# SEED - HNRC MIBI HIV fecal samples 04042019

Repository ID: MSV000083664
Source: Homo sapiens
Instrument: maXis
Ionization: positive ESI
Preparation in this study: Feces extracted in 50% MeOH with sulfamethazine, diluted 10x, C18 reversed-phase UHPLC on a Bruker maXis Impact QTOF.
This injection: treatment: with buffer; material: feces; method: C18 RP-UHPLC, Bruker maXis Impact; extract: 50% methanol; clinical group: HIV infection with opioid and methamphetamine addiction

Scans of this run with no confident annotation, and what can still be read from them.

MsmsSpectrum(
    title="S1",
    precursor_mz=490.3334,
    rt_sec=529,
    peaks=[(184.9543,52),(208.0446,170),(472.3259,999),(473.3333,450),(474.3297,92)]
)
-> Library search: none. Candidate ion formulas, none certain: C23H49NNaO8+ (80% of fragment height); C29H48NO3S+ (64% of fragment height).

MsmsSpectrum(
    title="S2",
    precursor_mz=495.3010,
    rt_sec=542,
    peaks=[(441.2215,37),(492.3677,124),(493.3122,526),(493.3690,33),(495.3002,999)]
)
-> Best ion formula, uncertain: C33H39N2O2+. A better scan would help confirm this.

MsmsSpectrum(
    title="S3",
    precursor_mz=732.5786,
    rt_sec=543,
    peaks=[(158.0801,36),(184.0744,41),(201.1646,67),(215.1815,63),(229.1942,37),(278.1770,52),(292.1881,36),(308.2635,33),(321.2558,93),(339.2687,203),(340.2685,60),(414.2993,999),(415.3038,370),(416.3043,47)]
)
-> Ion C44H78NO7+, likely [M+H]+ of C44H77NO7; structure open. A better scan would help confirm this.
Chance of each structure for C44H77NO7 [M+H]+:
  0.13 CCCCCCC(O)CCCCCCCCCCC(=O)OC1CCC2(C)C(CCC3C2CC(O)C2(C)C(C(C)CCC(=O)NCC(=O)O)CCC32)C1 (in silico)
  0.87 other

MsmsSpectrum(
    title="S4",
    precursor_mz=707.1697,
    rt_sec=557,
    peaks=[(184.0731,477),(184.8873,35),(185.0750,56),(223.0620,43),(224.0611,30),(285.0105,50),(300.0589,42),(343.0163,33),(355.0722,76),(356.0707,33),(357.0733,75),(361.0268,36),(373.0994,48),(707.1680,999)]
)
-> Reads as siloxane background ion. A better scan would help confirm this.

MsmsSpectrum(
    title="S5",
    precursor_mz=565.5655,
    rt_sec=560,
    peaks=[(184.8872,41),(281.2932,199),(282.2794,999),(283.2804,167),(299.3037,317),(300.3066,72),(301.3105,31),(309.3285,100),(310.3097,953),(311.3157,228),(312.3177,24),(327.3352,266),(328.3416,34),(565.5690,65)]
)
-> [M+H]+ of C36H72N2O2; probably N-[2-(hexadecanoylamino)ethyl]octadecanamide, CCCCCCCCCCCCCCCCCC(=O)NCCNC(=O)CCCCCCCCCCCCCCC or a near isomer.
Chance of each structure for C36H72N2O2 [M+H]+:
  0.73 N-[2-(hexadecanoylamino)ethyl]octadecanamide, CCCCCCCCCCCCCCCCCC(=O)NCCNC(=O)CCCCCCCCCCCCCCC
  0.27 other

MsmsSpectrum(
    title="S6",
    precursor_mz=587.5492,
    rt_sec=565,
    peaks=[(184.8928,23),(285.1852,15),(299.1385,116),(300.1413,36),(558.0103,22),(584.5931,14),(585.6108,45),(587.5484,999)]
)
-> The ion is C36H72N2NaO2+. This ion alone may not settle the call.

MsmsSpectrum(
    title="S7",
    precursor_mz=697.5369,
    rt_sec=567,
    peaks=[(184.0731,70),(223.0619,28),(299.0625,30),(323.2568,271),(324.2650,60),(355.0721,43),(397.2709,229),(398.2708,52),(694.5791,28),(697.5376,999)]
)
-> Ion C42H74NaO6+, likely [M+Na]+ of C42H74O6; structure open.
Chance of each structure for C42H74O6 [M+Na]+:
  0.14 CCCCCCC(O)CCCCCCCCCCC(=O)OC1CCC2(C)C(CCC3C2CC(O)C2(C)C(C(C)CCC(=O)O)CCC32)C1 (in silico)
  0.04 CCCCCCC(O)CCCCCCCCCCC(=O)OC1CCC2(C)C(C1)CC(O)C1C2CCC2(C)C(C(C)CCC(=O)O)CCC12 (in silico)
  0.82 other

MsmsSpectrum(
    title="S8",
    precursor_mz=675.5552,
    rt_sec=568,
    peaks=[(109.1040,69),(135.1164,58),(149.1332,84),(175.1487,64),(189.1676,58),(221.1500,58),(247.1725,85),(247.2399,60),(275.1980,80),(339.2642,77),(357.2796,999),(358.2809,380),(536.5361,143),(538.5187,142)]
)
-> Ion C42H75O6+, likely [M+H]+ of C42H74O6; structure open. A better scan would help confirm this.
Chance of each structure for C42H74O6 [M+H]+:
  0.06 CCCCCCC(O)CCCCCCCCCCC(=O)OC1CCC2(C)C(CCC3C2CC(O)C2(C)C(C(C)CCC(=O)O)CCC32)C1 (in silico)
  0.04 CCCCCCC(O)CCCCCCCCCCC(=O)OC1CCC2(C)C(C1)CC(O)C1C2CCC2(C)C(C(C)CCC(=O)O)CCC12 (in silico)
  0.90 other

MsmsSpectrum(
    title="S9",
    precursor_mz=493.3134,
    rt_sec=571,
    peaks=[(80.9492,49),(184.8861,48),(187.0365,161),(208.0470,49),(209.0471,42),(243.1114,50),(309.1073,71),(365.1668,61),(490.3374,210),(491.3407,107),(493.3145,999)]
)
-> The ion is C26H46NaO7+. This ion alone may not settle the call.

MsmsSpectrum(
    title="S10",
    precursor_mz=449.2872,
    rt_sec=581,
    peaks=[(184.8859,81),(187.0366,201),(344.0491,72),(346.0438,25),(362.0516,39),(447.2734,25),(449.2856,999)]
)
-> Best ion formula, uncertain: C24H42NaO6+. This ion alone may not settle the call.

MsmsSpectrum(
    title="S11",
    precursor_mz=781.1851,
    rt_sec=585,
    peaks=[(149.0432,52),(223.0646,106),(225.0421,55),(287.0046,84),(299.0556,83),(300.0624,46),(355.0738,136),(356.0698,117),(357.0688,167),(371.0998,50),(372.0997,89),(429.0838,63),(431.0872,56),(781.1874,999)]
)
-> Reads as siloxane background ion. A better scan would help confirm this.

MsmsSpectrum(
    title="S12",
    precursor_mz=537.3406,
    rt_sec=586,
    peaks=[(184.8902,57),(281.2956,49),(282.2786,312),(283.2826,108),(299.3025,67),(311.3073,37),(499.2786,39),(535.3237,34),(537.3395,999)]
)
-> Best ion formula, uncertain: C28H50NaO8+. This ion alone may not settle the call.

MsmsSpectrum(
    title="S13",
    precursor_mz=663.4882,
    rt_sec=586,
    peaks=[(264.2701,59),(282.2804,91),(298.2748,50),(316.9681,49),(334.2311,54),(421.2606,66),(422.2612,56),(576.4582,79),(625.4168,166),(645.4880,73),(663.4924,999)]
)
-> Best ion formula, uncertain: C36H68N2NaO7+. A better scan would help confirm this.

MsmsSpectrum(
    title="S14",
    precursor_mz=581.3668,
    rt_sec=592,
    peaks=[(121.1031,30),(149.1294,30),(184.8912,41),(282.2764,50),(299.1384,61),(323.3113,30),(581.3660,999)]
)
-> Best ion formula, uncertain: C30H54NaO9+. This ion alone may not settle the call.

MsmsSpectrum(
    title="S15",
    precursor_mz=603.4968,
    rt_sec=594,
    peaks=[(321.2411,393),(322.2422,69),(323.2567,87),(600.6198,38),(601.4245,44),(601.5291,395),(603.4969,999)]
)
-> Best ion formula, uncertain: C36H68NaO5+. A better scan would help confirm this.

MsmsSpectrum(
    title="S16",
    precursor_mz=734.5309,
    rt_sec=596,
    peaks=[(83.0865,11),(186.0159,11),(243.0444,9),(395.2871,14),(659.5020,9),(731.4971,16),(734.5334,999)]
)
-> Best ion formula, uncertain: C44H73NNaO6+. A better scan would help confirm this.

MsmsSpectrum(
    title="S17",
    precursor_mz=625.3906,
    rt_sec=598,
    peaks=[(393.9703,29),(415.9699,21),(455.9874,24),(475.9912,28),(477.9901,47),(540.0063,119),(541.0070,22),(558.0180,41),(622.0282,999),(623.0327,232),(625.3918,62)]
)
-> The ion is C32H58NaO10+. This ion alone may not settle the call. Some main peaks are unassigned, so the spectrum may be mixed.

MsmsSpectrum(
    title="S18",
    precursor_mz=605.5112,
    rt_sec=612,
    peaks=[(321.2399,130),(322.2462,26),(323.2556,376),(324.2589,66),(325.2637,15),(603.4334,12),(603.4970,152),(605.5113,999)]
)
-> Ion C36H70NaO5+, likely [M+Na]+ of C36H70O5; structure open. This ion alone may not settle the call.

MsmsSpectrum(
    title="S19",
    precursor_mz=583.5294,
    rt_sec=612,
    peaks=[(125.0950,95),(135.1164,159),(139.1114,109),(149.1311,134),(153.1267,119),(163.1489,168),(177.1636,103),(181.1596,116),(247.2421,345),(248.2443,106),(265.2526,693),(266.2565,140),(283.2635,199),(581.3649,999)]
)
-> The ion is C36H71O5+. Likely class: Fatty Acyls.

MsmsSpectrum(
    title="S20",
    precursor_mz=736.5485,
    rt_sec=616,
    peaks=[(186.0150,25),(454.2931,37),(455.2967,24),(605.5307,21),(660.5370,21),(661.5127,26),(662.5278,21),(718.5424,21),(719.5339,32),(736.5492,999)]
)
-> Ion C44H75NNaO6+, likely [M+Na]+ of C44H75NO6; structure open.
Chance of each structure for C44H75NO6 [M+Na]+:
  0.19 CCCCCCCCC=CCCCCCCCC(=O)OC1CCC2(C)C(CCC3C2CC(O)C2(C)C(C(C)CCC(=O)NCC(=O)O)CCC32)C1 (in silico)
  0.81 other

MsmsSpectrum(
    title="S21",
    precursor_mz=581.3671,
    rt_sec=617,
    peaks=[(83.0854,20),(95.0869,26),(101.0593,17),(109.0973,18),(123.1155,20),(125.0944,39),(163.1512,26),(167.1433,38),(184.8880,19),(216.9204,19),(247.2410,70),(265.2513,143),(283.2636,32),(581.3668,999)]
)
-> Best ion formula, uncertain: C32H53O9+.

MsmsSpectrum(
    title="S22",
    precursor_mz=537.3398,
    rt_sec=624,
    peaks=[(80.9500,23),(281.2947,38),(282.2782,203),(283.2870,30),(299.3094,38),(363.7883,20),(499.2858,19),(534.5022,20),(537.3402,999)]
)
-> Best ion formula, uncertain: C28H50NaO8+. This ion alone may not settle the call.

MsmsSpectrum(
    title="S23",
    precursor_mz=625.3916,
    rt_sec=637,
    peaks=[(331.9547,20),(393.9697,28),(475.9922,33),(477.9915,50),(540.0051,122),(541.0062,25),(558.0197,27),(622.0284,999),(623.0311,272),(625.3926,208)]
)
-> Best ion formula, uncertain: C32H58NaO10+. This ion alone may not settle the call. Some main peaks are unassigned, so the spectrum may be mixed.

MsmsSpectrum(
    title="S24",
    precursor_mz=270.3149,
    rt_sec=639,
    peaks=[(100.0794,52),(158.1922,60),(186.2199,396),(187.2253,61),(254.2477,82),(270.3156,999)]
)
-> The ion is C18H40N+. A better scan would help confirm this.

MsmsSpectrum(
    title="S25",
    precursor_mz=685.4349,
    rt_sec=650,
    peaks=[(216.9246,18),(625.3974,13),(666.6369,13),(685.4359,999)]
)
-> The ion is C42H63NaO4P+. This ion alone may not settle the call.

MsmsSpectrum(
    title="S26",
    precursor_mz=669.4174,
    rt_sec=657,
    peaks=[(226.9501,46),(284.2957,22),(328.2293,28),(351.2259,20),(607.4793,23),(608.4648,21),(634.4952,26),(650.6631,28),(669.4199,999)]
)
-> The ion is C34H62NaO11+. This ion alone may not settle the call.

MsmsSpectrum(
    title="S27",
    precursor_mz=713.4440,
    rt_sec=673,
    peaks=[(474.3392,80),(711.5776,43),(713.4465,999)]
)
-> The ion is C36H66NaO12+. This ion alone may not settle the call.

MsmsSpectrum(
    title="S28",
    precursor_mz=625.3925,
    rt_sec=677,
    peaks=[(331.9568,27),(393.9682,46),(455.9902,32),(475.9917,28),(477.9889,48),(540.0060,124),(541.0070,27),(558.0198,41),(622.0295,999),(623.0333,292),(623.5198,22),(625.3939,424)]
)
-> Best ion formula, uncertain: C32H58NaO10+. This ion alone may not settle the call. Some main peaks are unassigned, so the spectrum may be mixed.

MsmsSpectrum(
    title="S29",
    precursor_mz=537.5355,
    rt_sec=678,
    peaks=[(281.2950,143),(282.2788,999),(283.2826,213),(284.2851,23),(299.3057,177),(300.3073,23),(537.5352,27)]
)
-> Tentatively N-[2-(hexadecanoylamino)ethyl]hexadecanamide, CCCCCCCCCCCCCCCC(=O)NCCNC(=O)CCCCCCCCCCCCCCC or a related isomer (C34H68N2O2, [M+H]+).
Chance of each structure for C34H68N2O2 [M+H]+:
  0.68 N-[2-(hexadecanoylamino)ethyl]hexadecanamide, CCCCCCCCCCCCCCCC(=O)NCCNC(=O)CCCCCCCCCCCCCCC
  0.32 other
